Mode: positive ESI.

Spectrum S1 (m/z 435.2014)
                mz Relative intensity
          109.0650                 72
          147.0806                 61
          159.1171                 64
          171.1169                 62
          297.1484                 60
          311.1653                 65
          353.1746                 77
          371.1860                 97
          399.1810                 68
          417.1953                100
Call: Tentative composition C23H31O8+. Retention 6.7 min.
Fragment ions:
399.1810 C23H27O6+ loss of 2 H2O
371.1860 C22H27O5+ loss of CH2O2 + H2O
353.1746 C22H25O4+ loss of CH6O4
311.1653 C20H23O3+
297.1484 C19H21O3+
171.1169 C13H15+
159.1171 C12H15+
147.0806 C10H11O+
109.0650 C7H9O+

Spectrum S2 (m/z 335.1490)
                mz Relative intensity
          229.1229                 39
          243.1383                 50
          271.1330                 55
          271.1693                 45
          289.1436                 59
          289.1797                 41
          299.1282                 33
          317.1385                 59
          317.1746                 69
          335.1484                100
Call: Ion C18H23O6+, likely [M+H]+ of C18H22O6; structure open. Retention 6.7 min.
Fragment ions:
335.1484 C18H23O6+ (precursor)
317.1385 C18H21O5+ loss of H2O
299.1282 C18H19O4+ loss of 2 H2O
289.1436 C17H21O4+ loss of CH2O2
271.1330 C17H19O3+ loss of CH2O2 + H2O
243.1383 C16H19O2+ loss of C2H4O4
229.1229 C15H17O2+

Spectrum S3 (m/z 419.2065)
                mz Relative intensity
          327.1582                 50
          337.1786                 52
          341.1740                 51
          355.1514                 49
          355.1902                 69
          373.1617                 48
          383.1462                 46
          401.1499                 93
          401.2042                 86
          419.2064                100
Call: Ion formula C23H31O7+; adduct and structure open. This scan alone may not settle the call. Retention 6.7 min.

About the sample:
Source given for the study: environmental samples
Acquired on: Q Exactive
Preparation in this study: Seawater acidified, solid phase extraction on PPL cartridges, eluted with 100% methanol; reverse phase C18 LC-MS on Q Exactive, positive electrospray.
Extract: solid phase extraction (PPL), methanol
Method: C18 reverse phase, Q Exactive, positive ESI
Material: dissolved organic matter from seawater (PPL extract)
Data set: Lab ETNP 2017 and 2018
Accession: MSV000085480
